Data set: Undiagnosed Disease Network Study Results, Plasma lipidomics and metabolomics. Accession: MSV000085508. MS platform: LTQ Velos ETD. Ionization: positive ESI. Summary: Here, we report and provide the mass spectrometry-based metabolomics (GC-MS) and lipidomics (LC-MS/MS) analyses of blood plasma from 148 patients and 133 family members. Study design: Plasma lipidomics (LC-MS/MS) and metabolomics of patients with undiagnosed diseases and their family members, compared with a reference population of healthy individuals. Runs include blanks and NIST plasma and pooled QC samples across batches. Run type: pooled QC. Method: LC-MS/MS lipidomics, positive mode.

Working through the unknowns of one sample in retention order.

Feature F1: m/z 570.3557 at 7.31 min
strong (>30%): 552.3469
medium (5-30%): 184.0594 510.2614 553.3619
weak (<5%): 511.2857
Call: Probably LPC 22:5, C30H52NO7P, as [M+H]+. A better scan would help confirm this. Confidence 0.85.
Peak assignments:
552.3469: C30H51NO6P+

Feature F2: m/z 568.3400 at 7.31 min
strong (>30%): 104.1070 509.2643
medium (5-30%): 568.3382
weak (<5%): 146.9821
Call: C28H52NNaO7P+; most likely C28H52NO7P as [M+Na]+. No structure assigned. Likely class: Glycerophospholipids. Confidence 0.93.
Peak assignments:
104.1070: C5H14NO+
146.9821: C2H5NaO4P+
509.2643: C25H43NaO7P+
568.3382: C28H52NNaO7P+ precursor

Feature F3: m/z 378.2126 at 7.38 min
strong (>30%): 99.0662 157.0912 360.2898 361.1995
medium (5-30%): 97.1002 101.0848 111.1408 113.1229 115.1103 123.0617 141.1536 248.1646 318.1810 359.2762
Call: Fragments with one fitting formula: 99.0662 C3H7N4+. Formula: undetermined. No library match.

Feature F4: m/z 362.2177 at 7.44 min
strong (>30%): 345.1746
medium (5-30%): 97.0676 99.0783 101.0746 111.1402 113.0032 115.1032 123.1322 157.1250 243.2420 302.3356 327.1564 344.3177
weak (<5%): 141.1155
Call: Ion formula C17H32NO7+; adduct and structure open. A better scan would help confirm this.

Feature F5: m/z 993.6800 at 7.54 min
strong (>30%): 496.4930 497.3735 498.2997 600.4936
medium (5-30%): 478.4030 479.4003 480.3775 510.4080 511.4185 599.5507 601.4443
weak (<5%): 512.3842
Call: Ion formula C48H101N2O14P2+; adduct and structure open. What was isolated is the M+2 isotope of that ion. Confidence 0.91.

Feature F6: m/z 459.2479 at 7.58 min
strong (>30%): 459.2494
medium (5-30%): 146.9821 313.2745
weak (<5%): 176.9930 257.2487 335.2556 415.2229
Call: [M+Na]+ of C21H41O7P; a weak lead is C=COP(=O)(O)OCC(O)COC(=O)CCCCCCCCCCCCCCC or something close to it. Confidence 0.51.
Peak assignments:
146.9821: C2H5NaO4P+
313.2745: C19H37O3+
459.2494: C21H41NaO7P+ precursor
Candidates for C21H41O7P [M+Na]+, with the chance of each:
C=COP(=O)(O)OCC(O)COC(=O)CCCCCCCCCCCCCCC 0.25
CCCCCCCCCCCCCCCC(=O)OCC(O)COP1(=O)OCCO1 (in silico) 0.10
other 0.65

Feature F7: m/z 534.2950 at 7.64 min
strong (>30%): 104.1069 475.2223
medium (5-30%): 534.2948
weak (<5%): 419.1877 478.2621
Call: Tentatively the lipid LPC 16:0 (C24H50NO7P, [M+K]+). Confidence 0.51.
Peak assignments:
104.1069: C5H14NO+
475.2223: C21H41KO7P+
534.2948: C24H50KNO7P+ precursor

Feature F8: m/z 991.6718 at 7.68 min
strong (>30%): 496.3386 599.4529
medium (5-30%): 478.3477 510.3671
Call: Ion formula C48H101N2O14P2+; adduct and structure open. A better scan would help confirm this. Confidence 0.97.
Peak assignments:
478.3477: C35H44N+
599.4529: C34H63O8+

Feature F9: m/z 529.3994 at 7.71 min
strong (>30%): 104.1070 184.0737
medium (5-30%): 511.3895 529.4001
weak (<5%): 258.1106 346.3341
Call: Mass differences fit H2O to 511.3895. Fragments with one fitting formula: 104.1070 C5H14NO+. Formula candidates: C25H58N2O7P+ 0.21. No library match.

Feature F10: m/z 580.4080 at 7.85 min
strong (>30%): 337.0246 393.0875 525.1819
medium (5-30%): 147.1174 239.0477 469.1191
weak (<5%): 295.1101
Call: Best ion formula, uncertain: C28H59N3O7P+. A better scan would help confirm this. Much of the strong signal is not assigned to this ion.

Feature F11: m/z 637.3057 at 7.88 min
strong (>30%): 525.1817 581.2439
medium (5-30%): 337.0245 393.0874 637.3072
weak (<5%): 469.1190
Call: Best ion formula, uncertain: C33H51O8P2+. Another ion of the same compound would help confirm this. Confidence 0.69.
Peak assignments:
337.0245: C11H15O8P2+
393.0874: C15H23O8P2+
469.1190: C21H27O8P2+
525.1817: C25H35O8P2+
581.2439: C29H43O8P2+
637.3072: C33H51O8P2+ precursor

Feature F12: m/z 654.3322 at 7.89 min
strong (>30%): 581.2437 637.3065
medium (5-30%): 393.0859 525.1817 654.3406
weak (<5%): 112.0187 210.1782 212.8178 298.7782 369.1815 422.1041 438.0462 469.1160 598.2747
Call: Best ion formula, uncertain: C33H54NO8P2+. Confidence 0.58.
Peak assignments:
369.1815: C19H30O5P+
393.0859: C15H23O8P2+
525.1817: C25H35O8P2+
581.2437: C29H43O8P2+
637.3065: C33H51O8P2+
Candidates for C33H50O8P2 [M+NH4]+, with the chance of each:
CC(C)(C)c1ccc(OP2(=O)OCC3(CO2)COP(=O)(Oc2ccc(C(C)(C)C)cc2C(C)(C)C)OC3)c(C(C)(C)C)c1 0.33
other 0.67

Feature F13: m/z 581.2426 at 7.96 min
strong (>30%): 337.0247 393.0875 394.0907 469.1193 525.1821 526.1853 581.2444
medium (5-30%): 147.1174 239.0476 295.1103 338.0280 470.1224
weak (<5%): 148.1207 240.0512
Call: Mass differences fit C4H8 to 525.1821. Fragments with one fitting formula: 147.1174 C11H15+. Formula: undetermined. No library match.

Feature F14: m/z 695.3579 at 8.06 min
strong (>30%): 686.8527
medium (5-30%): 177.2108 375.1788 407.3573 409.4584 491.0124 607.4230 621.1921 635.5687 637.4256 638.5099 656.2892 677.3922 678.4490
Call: Best ion formula, uncertain: C35H57N2O8P2+. Another ion of the same compound would help confirm this. Much of the strong signal is not assigned to this ion.

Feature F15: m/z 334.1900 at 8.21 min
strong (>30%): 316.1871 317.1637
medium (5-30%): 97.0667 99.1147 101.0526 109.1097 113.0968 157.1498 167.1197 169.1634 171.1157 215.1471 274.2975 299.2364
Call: Mass differences fit NH3 to 317.1637. Fragments with one fitting formula: 113.0968 C7H13O+. Formula: undetermined. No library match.
